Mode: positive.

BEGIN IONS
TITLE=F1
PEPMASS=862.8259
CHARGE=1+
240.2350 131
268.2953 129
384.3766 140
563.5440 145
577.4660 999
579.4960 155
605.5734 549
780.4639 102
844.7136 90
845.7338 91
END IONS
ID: Best ion formula, uncertain: C55H108NO5+. A better scan would help confirm this. Observed at 29.4 min.

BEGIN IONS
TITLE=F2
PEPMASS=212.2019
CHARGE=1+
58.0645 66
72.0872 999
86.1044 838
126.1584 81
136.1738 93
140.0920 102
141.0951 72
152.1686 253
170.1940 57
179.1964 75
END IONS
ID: Best ion formula, uncertain: C13H26NO+. Some main peaks are unassigned, so the spectrum may be mixed. Observed at 29.4 min.

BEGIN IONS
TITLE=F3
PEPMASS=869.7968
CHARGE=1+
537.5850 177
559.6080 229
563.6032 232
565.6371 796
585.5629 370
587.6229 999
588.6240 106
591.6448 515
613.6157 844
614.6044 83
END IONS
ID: Best ion formula, uncertain: C55H106NaO5+. This ion alone may not settle the call. Observed at 29.4 min.

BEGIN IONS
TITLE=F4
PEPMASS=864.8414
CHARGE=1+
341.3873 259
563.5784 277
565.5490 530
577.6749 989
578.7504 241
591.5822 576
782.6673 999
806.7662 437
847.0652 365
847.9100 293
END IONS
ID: Best ion formula, uncertain: C55H110NO5+. Observed at 29.5 min.

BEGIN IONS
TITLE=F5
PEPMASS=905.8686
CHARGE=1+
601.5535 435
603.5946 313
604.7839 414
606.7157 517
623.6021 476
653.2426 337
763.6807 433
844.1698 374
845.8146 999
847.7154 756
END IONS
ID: Best ion formula, uncertain: C57H113N2O5+. Observed at 29.5 min.

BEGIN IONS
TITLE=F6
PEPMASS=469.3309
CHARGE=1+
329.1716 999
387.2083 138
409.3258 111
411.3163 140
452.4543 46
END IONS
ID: Best ion formula, uncertain: C28H46NaO4+. Observed at 29.5 min.

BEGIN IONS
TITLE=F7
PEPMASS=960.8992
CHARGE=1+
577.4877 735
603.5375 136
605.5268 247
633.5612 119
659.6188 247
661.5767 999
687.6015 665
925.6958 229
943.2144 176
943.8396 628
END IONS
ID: Composition C61H118NO6+; not identified further. Observed at 29.5 min.

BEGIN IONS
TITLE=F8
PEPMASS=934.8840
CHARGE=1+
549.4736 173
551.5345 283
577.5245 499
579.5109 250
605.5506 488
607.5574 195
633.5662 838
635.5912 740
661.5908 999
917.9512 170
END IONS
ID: Composition C59H116NO6+; not identified further. Observed at 29.6 min.

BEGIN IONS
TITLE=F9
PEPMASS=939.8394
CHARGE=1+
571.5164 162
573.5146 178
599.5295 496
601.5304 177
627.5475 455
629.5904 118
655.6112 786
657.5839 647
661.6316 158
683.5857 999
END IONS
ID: Best ion formula, uncertain: C59H112NaO6+. A better scan would help confirm this. Observed at 29.6 min.

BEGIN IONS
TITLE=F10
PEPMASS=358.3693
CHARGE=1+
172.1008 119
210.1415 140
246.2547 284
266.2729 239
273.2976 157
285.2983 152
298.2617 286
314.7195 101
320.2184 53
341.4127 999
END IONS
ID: Composition C22H48NO2+; not identified further. A better scan would help confirm this. Some main peaks are unassigned, so the spectrum may be mixed. Observed at 29.7 min.

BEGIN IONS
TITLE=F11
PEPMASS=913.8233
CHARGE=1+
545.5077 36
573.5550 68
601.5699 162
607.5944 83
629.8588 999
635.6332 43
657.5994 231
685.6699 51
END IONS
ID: Composition C57H110NaO6+; not identified further. A better scan would help confirm this. Observed at 29.7 min.

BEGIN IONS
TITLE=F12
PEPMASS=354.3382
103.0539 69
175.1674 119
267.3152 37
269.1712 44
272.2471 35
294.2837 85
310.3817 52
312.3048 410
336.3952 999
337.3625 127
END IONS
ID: Best ion formula, uncertain: C22H44NO2+. A better scan would help confirm this. Some main peaks are unassigned, so the spectrum may be mixed. Observed at 29.7 min.

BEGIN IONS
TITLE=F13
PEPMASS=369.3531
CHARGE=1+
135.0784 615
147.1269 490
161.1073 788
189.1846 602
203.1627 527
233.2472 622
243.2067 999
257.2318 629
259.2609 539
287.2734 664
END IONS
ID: Composition C27H45+; not identified further. A better scan would help confirm this. Some main peaks are unassigned, so the spectrum may be mixed. Observed at 29.7 min.

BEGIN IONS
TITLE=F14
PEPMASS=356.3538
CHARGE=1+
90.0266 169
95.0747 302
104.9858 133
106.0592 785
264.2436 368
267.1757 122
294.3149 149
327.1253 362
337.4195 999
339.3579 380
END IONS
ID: Composition C22H46NO2+; not identified further. Some main peaks are unassigned, so the spectrum may be mixed. Observed at 29.7 min.

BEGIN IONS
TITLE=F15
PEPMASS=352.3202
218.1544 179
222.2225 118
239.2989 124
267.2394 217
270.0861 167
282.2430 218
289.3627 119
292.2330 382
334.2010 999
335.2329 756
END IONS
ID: Best ion formula, uncertain: C20H43NNaO2+. This ion alone may not settle the call. Some main peaks are unassigned, so the spectrum may be mixed. Observed at 29.7 min.

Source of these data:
Species: Homo sapiens
Acquired on: LTQ Orbitrap Velos
Preparation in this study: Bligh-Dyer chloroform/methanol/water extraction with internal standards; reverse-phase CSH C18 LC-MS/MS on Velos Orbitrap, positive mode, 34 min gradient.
Treatment: viral protein NSP11 plasmid
Material: cells
Strain: HEK293T
Time: 48 h
Dataset: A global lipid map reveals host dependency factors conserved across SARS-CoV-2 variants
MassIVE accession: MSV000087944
